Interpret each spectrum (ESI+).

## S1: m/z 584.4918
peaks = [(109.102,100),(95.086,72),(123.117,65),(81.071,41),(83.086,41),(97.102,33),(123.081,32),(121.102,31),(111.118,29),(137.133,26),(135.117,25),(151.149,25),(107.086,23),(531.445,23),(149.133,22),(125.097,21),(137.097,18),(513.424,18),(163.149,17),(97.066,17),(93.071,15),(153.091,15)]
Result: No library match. Ranked ion formulas (unconfirmed): C34H66NO6+, score 0.70. If right, neutral C34H62O6, [M+NH4]+. Under C34H66NO6+: main product ions: 531.445 C34H59O4+, 163.149 C12H19+, 153.091 C9H13O2+, 151.149 C11H19+, 149.133 C11H17+, 137.133 C10H17+, 137.097 C9H13O+, 135.117 C10H15+, 125.097 C8H13O+, 123.117 C9H15+, 123.081 C8H11O+, 121.102 C9H13+, 111.118 C8H15+, 109.102 C8H13+, 107.086 C8H11+, 97.102 C7H13+, 97.066 C6H9O+, 95.086 C7H11+, 93.071 C7H9+, 83.086 C6H11+, 81.071 C6H9+. RT = 488 s

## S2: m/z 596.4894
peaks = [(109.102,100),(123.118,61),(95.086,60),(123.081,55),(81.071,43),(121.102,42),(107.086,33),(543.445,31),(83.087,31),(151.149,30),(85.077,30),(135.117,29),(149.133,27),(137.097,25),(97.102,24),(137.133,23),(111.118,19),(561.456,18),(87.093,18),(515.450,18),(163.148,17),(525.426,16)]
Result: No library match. Ranked ion formulas (unconfirmed): C35H66NO6+, score 0.65. If right, neutral C35H62O6, [M+NH4]+. Under C35H66NO6+: fragment formulas: 561.456 C35H61O5+, 543.445 C35H59O4+, 515.450 C34H59O3+, 163.148 C12H19+, 151.149 C11H19+, 149.133 C11H17+, 137.133 C10H17+, 137.097 C9H13O+, 135.117 C10H15+, 123.118 C9H15+, 123.081 C8H11O+, 121.102 C9H13+, 111.118 C8H15+, 109.102 C8H13+, 107.086 C8H11+, 97.102 C7H13+, 95.086 C7H11+, 83.087 C6H11+, 81.071 C6H9+. RT = 485 s

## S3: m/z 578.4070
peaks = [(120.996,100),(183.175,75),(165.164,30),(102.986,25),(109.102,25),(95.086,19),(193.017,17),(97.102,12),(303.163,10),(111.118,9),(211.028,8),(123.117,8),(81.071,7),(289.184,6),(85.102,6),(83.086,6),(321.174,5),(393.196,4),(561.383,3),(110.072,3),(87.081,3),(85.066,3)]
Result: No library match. Formula: undetermined. Low-mass fragments fit 165.164 C12H21+, 123.117 C9H15+, 111.118 C8H15+, 109.102 C8H13+, 97.102 C7H13+, 95.086 C7H11+, 85.102 C6H13+, 83.086 C6H11+, 81.071 C6H9+. RT = 489 s

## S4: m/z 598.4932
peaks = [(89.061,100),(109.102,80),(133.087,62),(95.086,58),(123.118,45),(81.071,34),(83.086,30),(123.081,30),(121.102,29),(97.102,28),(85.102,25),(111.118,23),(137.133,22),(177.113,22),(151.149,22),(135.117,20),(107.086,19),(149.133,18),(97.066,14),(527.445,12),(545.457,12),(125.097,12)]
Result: Tentative composition C31H68NO9+. A better scan would help confirm this. RT = 490 s.
Peak formulas, by exact mass: 81.071 C6H9+; 83.086 C6H11+; 85.102 C6H13+; 95.086 C7H11+; 97.066 C6H9O+; 97.102 C7H13+; 107.086 C8H11+; 109.102 C8H13+; 111.118 C8H15+; 121.102 C9H13+; 123.081 C8H11O+; 123.118 C9H15+; 125.097 C8H13O+; 135.117 C10H15+; 137.133 C10H17+; 149.133 C11H17+; 151.149 C11H19+
Candidates for C31H64O9 [M+NH4]+, with the chance of each: CCCCCCCCCCCCCCCOCCOCCOCCOCCOCCOCCOCCOCCO (0.41); not listed (0.59)

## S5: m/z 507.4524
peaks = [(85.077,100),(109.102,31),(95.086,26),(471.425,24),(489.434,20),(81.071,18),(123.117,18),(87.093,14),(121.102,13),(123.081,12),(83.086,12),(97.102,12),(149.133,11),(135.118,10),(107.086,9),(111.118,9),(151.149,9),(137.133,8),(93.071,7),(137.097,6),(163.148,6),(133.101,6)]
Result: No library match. Ranked ion formulas (unconfirmed): C31H59N2O3+, score 0.24. Low-mass fragments fit 163.148 C12H19+, 151.149 C11H19+, 149.133 C11H17+, 137.133 C10H17+, 137.097 C9H13O+, 135.118 C10H15+, 133.101 C10H13+, 123.117 C9H15+, 123.081 C8H11O+, 121.102 C9H13+, 111.118 C8H15+, 109.102 C8H13+, 107.086 C8H11+, 97.102 C7H13+, 95.086 C7H11+, 93.071 C7H9+, 87.093 C4H11N2+, 85.077 C4H9N2+, 83.086 C6H11+, 81.071 C6H9+. RT = 489 s

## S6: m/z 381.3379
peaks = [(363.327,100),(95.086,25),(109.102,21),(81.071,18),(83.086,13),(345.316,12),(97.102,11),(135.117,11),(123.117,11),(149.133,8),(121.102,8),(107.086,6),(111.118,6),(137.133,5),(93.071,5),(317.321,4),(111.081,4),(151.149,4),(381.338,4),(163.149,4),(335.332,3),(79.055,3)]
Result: A weak lead: FA 24:1;O2, C24H46O4, [M+H-H2O]+. RT = 486 s.
Peak formulas, by exact mass: 81.071 C6H9+; 83.086 C6H11+; 93.071 C7H9+; 95.086 C7H11+; 97.102 C7H13+; 107.086 C8H11+; 109.102 C8H13+; 111.081 C7H11O+; 111.118 C8H15+; 121.102 C9H13+; 123.117 C9H15+; 135.117 C10H15+; 137.133 C10H17+; 149.133 C11H17+; 317.321 C23H41+; 345.316 C24H41O+; 363.327 C24H43O2+; 381.338 precursor

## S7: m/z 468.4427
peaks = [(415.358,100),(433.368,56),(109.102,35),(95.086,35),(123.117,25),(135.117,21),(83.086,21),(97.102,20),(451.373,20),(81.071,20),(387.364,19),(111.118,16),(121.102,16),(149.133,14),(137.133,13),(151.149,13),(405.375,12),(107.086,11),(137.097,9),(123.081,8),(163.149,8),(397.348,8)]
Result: Tentative composition C29H58NO3+. The call may need more than this one scan. RT = 490 s.
Peak formulas, by exact mass: 81.071 C6H9+; 83.086 C6H11+; 95.086 C7H11+; 97.102 C7H13+; 107.086 C8H11+; 109.102 C8H13+; 111.118 C8H15+; 121.102 C9H13+; 123.081 C8H11O+; 123.117 C9H15+; 135.117 C10H15+; 137.097 C9H13O+; 137.133 C10H17+; 149.133 C11H17+; 151.149 C11H19+; 163.149 C12H19+; 387.364 C27H47O+; 405.375 C27H49O2+

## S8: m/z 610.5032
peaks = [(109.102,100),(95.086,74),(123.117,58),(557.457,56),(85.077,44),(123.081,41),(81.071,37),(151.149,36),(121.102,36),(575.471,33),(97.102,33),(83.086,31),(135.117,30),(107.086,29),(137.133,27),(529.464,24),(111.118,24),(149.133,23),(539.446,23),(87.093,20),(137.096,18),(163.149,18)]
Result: Tentative composition C36H68NO6+. RT = 488 s.
Peak formulas, by exact mass: 81.071 C6H9+; 83.086 C6H11+; 95.086 C7H11+; 97.102 C7H13+; 107.086 C8H11+; 109.102 C8H13+; 111.118 C8H15+; 121.102 C9H13+; 123.081 C8H11O+; 123.117 C9H15+; 135.117 C10H15+; 137.096 C9H13O+; 137.133 C10H17+; 149.133 C11H17+; 151.149 C11H19+; 163.149 C12H19+; 529.464 C35H61O3+; 557.457 C36H61O4+; 575.471 C36H63O5+

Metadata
Listed for the study as a whole: Epicoccum, Bacillus
Acquired on: Q Exactive
Preparation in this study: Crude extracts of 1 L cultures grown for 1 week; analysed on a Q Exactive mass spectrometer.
Material: crude extract of culture
Time: 1 week
Data set: Florida Citrus Strains crude extracts - 02212020
Repository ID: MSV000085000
